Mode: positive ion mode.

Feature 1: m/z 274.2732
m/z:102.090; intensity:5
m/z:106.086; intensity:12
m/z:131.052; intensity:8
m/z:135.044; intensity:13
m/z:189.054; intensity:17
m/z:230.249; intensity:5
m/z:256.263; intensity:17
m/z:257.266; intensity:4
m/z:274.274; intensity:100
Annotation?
Composition C16H36NO2+; not identified further. tR 5.8 min.

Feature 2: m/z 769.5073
m/z:164.007; intensity:6
m/z:184.075; intensity:21
m/z:195.003; intensity:100
m/z:196.005; intensity:4
m/z:575.504; intensity:18
m/z:576.513; intensity:9
m/z:577.517; intensity:4
m/z:597.492; intensity:5; label:C34H71NaO4P+
m/z:605.550; intensity:4
m/z:627.535; intensity:4; label:C39H72NaO4+
m/z:629.562; intensity:3
m/z:769.501; intensity:22; label:C40H75NaO10P+ precursor
Annotation?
Ion C40H75NaO10P+, likely [M+Na]+ of C40H75O10P; structure open. Class: Glycerophospholipids. (p = 0.85). tR 9.5 min.

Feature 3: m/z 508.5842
m/z:135.003; intensity:4
m/z:254.283; intensity:6; label:C17H36N+
m/z:492.545; intensity:3; label:C34H70N+ (loss of CH4)
m/z:508.583; intensity:100; label:C35H74N+ precursor
Best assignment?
Best ion formula, uncertain: C35H74N+. A better scan would help confirm this. (p = 0.78). tR 11.7 min.
Candidates, with the chance of each: 0.05 N-hexadecyl-N-methyloctadecan-1-amine, CCCCCCCCCCCCCCCCCCN(C)CCCCCCCCCCCCCCCC as [M+H]+ | 0.03 triheptyl(tetradecyl)azanium, CCCCCCCCCCCCCC[N+](CCCCCCC)(CCCCCCC)CCCCCCC as [M]+ | 0.03 trioctyl(undecyl)azanium, CCCCCCCCCCC[N+](CCCCCCCC)(CCCCCCCC)CCCCCCCC as [M]+ | 0.89 none of these

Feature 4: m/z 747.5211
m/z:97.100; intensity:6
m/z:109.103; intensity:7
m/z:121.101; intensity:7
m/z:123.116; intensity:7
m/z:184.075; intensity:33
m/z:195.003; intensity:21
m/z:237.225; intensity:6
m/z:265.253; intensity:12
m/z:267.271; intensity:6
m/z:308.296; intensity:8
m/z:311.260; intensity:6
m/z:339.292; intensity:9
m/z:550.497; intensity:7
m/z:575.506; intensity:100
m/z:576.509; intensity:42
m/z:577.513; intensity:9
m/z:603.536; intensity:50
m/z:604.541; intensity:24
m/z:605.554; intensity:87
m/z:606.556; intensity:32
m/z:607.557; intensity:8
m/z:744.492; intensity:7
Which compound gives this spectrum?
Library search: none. No formula scored well. Low-mass fragments fit 123.116 C9H15+, 121.101 C9H13+, 97.100 C7H13+. tR 9.2 min.

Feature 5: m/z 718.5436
m/z:85.102; intensity:6; label:C6H13+
m/z:97.100; intensity:6; label:C7H13+
m/z:121.100; intensity:6; label:C9H13+
m/z:123.117; intensity:4; label:C9H15+
m/z:184.071; intensity:5; label:C5H15NO4P+
m/z:237.222; intensity:5; label:C16H29O+
m/z:239.237; intensity:10; label:C16H31O+
m/z:265.256; intensity:5
m/z:282.284; intensity:4
m/z:306.275; intensity:6
m/z:308.295; intensity:18; label:C20H38NO+
m/z:309.301; intensity:6
m/z:311.258; intensity:5; label:C19H35O3+
m/z:313.274; intensity:7; label:C19H37O3+
m/z:549.489; intensity:100
m/z:550.492; intensity:24
m/z:551.496; intensity:4
m/z:575.512; intensity:24; label:C34H72O4P+
m/z:576.508; intensity:8; label:C33H71NO4P+
m/z:577.521; intensity:76; label:C37H69O4+
m/z:578.524; intensity:33
m/z:579.524; intensity:5
Identity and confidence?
Best ion formula, uncertain: C39H77NO8P+. (p = 0.81). tR 9.0 min.

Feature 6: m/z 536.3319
m/z:104.107; intensity:14; label:C5H14NO+
m/z:124.999; intensity:4; label:C2H6O4P+
m/z:184.073; intensity:100; label:C5H15NO4P+
m/z:185.077; intensity:9
m/z:518.322; intensity:25; label:C26H49NO7P+ (loss of H2O)
m/z:519.329; intensity:7
m/z:520.330; intensity:3
Which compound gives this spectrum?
Ion C26H51NO8P+, likely [M+H]+ of C26H50NO8P; structure open. Class: Glycerophospholipids. (p = 0.80). tR 5.8 min.

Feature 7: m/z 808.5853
m/z:146.982; intensity:39; label:C2H5NaO4P+
m/z:164.992; intensity:4
m/z:184.074; intensity:100
m/z:185.078; intensity:5
m/z:575.506; intensity:4
m/z:603.539; intensity:12
m/z:604.535; intensity:5
m/z:625.518; intensity:27
m/z:626.521; intensity:14
m/z:627.529; intensity:4
m/z:749.510; intensity:36; label:C41H75NaO8P+ (loss of C3H9N)
m/z:750.516; intensity:20
m/z:751.517; intensity:4
m/z:806.530; intensity:3
m/z:808.585; intensity:53; label:C44H84NNaO8P+ precursor
What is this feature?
Best ion formula, uncertain: C44H84NNaO8P+. Another ion of the same compound would help confirm this. (p = 0.72). tR 9.6 min.

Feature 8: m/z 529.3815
m/z:83.084; intensity:3; label:C6H11+
m/z:123.116; intensity:26; label:C9H15+
m/z:124.120; intensity:3
m/z:140.066; intensity:2
m/z:140.143; intensity:44; label:C9H18N+
m/z:141.145; intensity:4
m/z:184.072; intensity:5
m/z:199.154; intensity:2
m/z:212.161; intensity:2
m/z:254.211; intensity:2
m/z:342.203; intensity:2
m/z:342.263; intensity:31; label:C19H36NO4+
m/z:343.267; intensity:7
m/z:482.382; intensity:48
m/z:483.388; intensity:17
m/z:484.373; intensity:6
m/z:529.382; intensity:100; label:C28H53N2O7+ precursor
What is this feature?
Best ion formula, uncertain: C28H53N2O7+. (p = 0.58). tR 5.8 min.

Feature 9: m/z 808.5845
m/z:146.981; intensity:45; label:C2H5NaO4P+
m/z:184.074; intensity:100
m/z:185.078; intensity:6
m/z:575.512; intensity:5
m/z:603.536; intensity:16; label:C39H71O4+
m/z:604.538; intensity:6
m/z:625.519; intensity:32
m/z:626.523; intensity:14
m/z:627.532; intensity:3
m/z:749.512; intensity:41; label:C41H75NaO8P+ (loss of C3H9N)
m/z:750.520; intensity:17
m/z:751.511; intensity:5
m/z:806.559; intensity:4
m/z:808.585; intensity:67; label:C44H84NNaO8P+ precursor
What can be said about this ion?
Best ion formula, uncertain: C44H84NNaO8P+. Another ion of the same compound would help confirm this. (p = 0.80). tR 9.6 min.

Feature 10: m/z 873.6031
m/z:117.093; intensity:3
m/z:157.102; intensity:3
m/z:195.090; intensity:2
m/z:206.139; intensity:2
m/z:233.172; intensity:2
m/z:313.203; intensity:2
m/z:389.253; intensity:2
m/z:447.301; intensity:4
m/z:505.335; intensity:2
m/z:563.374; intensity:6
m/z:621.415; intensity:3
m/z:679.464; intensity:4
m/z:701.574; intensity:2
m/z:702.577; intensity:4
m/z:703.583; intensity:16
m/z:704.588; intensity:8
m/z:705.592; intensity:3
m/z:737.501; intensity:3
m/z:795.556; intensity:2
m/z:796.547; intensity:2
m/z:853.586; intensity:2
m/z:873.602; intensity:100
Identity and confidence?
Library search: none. No formula scored well. Losses from the precursor: C6H6 to 795.556. tR 10.7 min.

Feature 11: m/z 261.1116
m/z:131.002; intensity:8
m/z:131.048; intensity:100; label:C9H7O+
m/z:133.063; intensity:5; label:C9H9O+
m/z:149.011; intensity:12
m/z:159.042; intensity:15; label:C10H7O2+
m/z:161.062; intensity:9
m/z:167.017; intensity:7
m/z:189.024; intensity:5
m/z:189.055; intensity:88; label:C11H9O3+ (loss of C4H8O)
m/z:190.057; intensity:11
What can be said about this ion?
[M+H]+ of C15H16O4; a weak lead is Isomeranzin, COc1ccc2ccc(=O)oc2c1CC(=O)C(C)C or something close to it. (p = 0.55). tR 6.9 min.
Candidates, with the chance of each: 0.13 Meranzin, COc1ccc2ccc(=O)oc2c1CC(O)C(C)(C)O as [M+H-H2O]+ | 0.09 Isomeranzin, COc1ccc2ccc(=O)oc2c1CC(=O)C(C)C as [M+H]+ | 0.08 Meranzin, COc1ccc2ccc(=O)oc2c1CC1OC1(C)C as [M+H]+ | 0.70 none of these

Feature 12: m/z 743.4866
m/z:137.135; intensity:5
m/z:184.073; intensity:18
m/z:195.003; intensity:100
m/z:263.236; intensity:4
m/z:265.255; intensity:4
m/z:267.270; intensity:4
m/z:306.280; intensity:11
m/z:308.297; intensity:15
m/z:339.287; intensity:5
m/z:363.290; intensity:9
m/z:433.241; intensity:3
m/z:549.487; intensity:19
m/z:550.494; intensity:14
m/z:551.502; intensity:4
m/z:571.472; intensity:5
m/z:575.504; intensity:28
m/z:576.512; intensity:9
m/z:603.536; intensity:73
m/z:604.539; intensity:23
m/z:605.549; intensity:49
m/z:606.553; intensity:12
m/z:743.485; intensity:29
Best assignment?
Best ion formula, uncertain: C38H73NaO10P+. tR 9.0 min.

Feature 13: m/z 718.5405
m/z:109.100; intensity:9; label:C8H13+
m/z:123.117; intensity:5; label:C9H15+
m/z:135.119; intensity:5
m/z:149.133; intensity:5; label:C11H17+
m/z:184.074; intensity:7
m/z:195.004; intensity:6; label:C5H8O6P+
m/z:237.222; intensity:5; label:C16H29O+
m/z:239.238; intensity:7; label:C16H31O+
m/z:265.254; intensity:5; label:C18H33O+
m/z:306.279; intensity:15; label:C20H36NO+
m/z:308.296; intensity:20; label:C20H38NO+
m/z:311.259; intensity:6; label:C19H35O3+
m/z:313.278; intensity:7
m/z:339.291; intensity:3
m/z:549.489; intensity:92
m/z:550.489; intensity:26
m/z:551.494; intensity:4
m/z:575.503; intensity:19; label:C37H67O4+
m/z:576.507; intensity:7
m/z:577.521; intensity:100; label:C37H69O4+
m/z:578.525; intensity:35
m/z:579.529; intensity:11
Identity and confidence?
Best ion formula, uncertain: C39H77NO8P+. Class: Glycerophospholipids. (p = 0.81). tR 8.9 min.

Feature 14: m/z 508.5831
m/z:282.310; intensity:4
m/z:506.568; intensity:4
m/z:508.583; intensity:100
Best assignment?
Best ion formula, uncertain: C35H74N+. A better scan would help confirm this. tR 11.6 min.

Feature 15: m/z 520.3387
m/z:104.105; intensity:16; label:C5H14NO+
m/z:109.104; intensity:4
m/z:146.982; intensity:4
m/z:184.073; intensity:100; label:C5H15NO4P+
m/z:185.079; intensity:7
m/z:313.273; intensity:4; label:C19H37O3+
m/z:337.268; intensity:5
m/z:339.287; intensity:21; label:C21H39O3+
m/z:459.249; intensity:4
m/z:502.325; intensity:5; label:C26H49NO6P+ (loss of H2O)
m/z:518.319; intensity:4
m/z:520.334; intensity:19; label:C26H51NO7P+ precursor
Which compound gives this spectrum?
Ion C26H51NO7P+, likely [M+H]+ of C26H50NO7P; structure open. Class: Glycerophospholipids. (p = 0.94). tR 6.9 min.

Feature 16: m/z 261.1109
m/z:131.001; intensity:7
m/z:131.049; intensity:100; label:C9H7O+
m/z:147.044; intensity:7; label:C9H7O2+
m/z:149.010; intensity:13
m/z:159.042; intensity:9
m/z:184.070; intensity:7
m/z:189.053; intensity:100; label:C11H9O3+ (loss of C4H8O)
m/z:190.059; intensity:5
m/z:243.101; intensity:6; label:C15H15O3+ (loss of H2O)
Identity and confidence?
[M+H]+ of C15H16O4; a weak lead is Isomeranzin, COc1ccc2ccc(=O)oc2c1CC(=O)C(C)C or something close to it. Class: Coumarins and derivatives. (p = 0.54). tR 5.8 min.
Candidates, with the chance of each: 0.13 Meranzin, COc1ccc2ccc(=O)oc2c1CC(O)C(C)(C)O as [M+H-H2O]+ | 0.09 Isomeranzin, COc1ccc2ccc(=O)oc2c1CC(=O)C(C)C as [M+H]+ | 0.08 Meranzin, COc1ccc2ccc(=O)oc2c1CC1OC1(C)C as [M+H]+ | 0.70 none of these

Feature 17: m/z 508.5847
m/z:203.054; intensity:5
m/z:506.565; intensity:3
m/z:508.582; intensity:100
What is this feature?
Composition C35H74N+; not identified further. tR 10.4 min.

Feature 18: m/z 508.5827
m/z:254.286; intensity:6; label:C17H36N+
m/z:282.317; intensity:5; label:C19H40N+
m/z:492.539; intensity:3
m/z:508.585; intensity:100; label:C35H74N+ precursor
Best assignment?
Composition C35H74N+; not identified further. A better scan would help confirm this. (p = 0.94). tR 11.4 min.

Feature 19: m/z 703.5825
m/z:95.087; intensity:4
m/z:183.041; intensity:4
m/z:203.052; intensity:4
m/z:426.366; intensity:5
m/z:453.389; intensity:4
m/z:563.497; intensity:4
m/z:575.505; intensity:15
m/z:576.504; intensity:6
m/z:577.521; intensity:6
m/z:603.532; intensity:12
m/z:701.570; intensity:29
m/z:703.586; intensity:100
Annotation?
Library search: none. Candidate ion formulas, none certain: C39H79N2O8+ (score 0.12, explains 94%). tR 11.0 min.

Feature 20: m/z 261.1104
m/z:103.053; intensity:11; label:C8H7+
m/z:131.048; intensity:100; label:C9H7O+
m/z:132.053; intensity:13
m/z:149.011; intensity:18
m/z:159.045; intensity:10
m/z:161.061; intensity:5
m/z:167.023; intensity:10
m/z:189.054; intensity:69; label:C11H9O3+ (loss of C4H8O)
m/z:190.055; intensity:7
Identity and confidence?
[M+H]+ of C15H16O4; a weak lead is Isomeranzin, COc1ccc2ccc(=O)oc2c1CC(=O)C(C)C or something close to it. Class: Coumarins and derivatives. (p = 0.56). tR 6.3 min.
Candidates, with the chance of each: 0.13 Meranzin, COc1ccc2ccc(=O)oc2c1CC(O)C(C)(C)O as [M+H-H2O]+ | 0.09 Isomeranzin, COc1ccc2ccc(=O)oc2c1CC(=O)C(C)C as [M+H]+ | 0.08 Meranzin, COc1ccc2ccc(=O)oc2c1CC1OC1(C)C as [M+H]+ | 0.70 none of these

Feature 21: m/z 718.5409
m/z:95.086; intensity:7; label:C7H11+
m/z:121.101; intensity:6; label:C9H13+
m/z:123.116; intensity:6; label:C9H15+
m/z:135.115; intensity:6; label:C10H15+
m/z:184.075; intensity:11; label:C12H10NO+
m/z:237.223; intensity:7; label:C16H29O+
m/z:239.238; intensity:7; label:C16H31O+
m/z:265.255; intensity:9
m/z:280.267; intensity:5
m/z:282.286; intensity:5
m/z:306.279; intensity:5; label:C20H36NO+
m/z:308.295; intensity:27; label:C20H38NO+
m/z:309.301; intensity:11
m/z:311.259; intensity:9
m/z:313.273; intensity:10; label:C19H37O3+
m/z:549.490; intensity:100
m/z:550.491; intensity:28
m/z:575.505; intensity:65; label:C37H67O4+
m/z:576.509; intensity:26
m/z:577.521; intensity:89; label:C37H69O4+
m/z:578.521; intensity:40; label:C33H73NO4P+
m/z:579.526; intensity:10
Annotation?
Best ion formula, uncertain: C39H77NO8P+. (p = 0.81). tR 9.3 min.

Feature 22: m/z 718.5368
m/z:95.087; intensity:5
m/z:123.114; intensity:4
m/z:137.131; intensity:4; label:C10H17+
m/z:184.073; intensity:7; label:C5H15NO4P+
m/z:219.213; intensity:4
m/z:239.238; intensity:8; label:C16H31O+
m/z:265.251; intensity:6; label:C18H33O+
m/z:280.267; intensity:5
m/z:306.284; intensity:7
m/z:308.297; intensity:20
m/z:309.299; intensity:6
m/z:311.257; intensity:8; label:C19H35O3+
m/z:313.274; intensity:7; label:C19H37O3+
m/z:549.490; intensity:100
m/z:550.492; intensity:28
m/z:551.495; intensity:5
m/z:575.504; intensity:37; label:C37H67O4+
m/z:576.507; intensity:16
m/z:577.523; intensity:74
m/z:578.525; intensity:32
m/z:579.528; intensity:5
m/z:601.517; intensity:4
Annotation?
Best ion formula, uncertain: C39H77NO8P+. Class: Glycerophospholipids. (p = 0.81). tR 9.1 min.

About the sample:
Source given for the study: food metagenome
Acquired on: maXis
Method: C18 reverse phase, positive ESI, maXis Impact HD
Material: food
Extract: ethanol-water
Project: GFOP - Food - Plate1-26;28
